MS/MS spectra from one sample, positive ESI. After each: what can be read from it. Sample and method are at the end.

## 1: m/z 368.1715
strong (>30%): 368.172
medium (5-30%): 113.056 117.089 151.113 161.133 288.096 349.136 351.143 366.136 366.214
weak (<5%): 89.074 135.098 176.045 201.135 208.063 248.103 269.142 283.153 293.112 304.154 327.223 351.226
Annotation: Precursor loses CH2O2 + H2O to 304.154. Fragments with one fitting formula: 161.133 C12H17+. Observed at 2.5 min.

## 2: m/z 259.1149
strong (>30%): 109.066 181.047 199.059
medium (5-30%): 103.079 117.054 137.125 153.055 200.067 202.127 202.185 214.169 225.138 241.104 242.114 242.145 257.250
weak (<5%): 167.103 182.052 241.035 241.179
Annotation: Precursor loses H2O to 241.104. Fragments with one fitting formula: 117.054 C5H9O3+, 109.066 C7H9O+. Observed at 3.4 min.

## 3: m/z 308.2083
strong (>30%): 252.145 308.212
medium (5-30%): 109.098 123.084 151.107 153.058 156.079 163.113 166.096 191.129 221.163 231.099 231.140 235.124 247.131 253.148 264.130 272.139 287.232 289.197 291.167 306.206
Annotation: Precursor loses C4H8 to 252.145. Observed at 3.5 min.

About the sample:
Organism or sample type: Homo sapiens
MS platform: maXis
Preparation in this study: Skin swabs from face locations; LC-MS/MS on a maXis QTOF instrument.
Run details: material: facial skin swab; treatment: Colgate facial cleanser; time: day 1, 24 hours after first use
Project: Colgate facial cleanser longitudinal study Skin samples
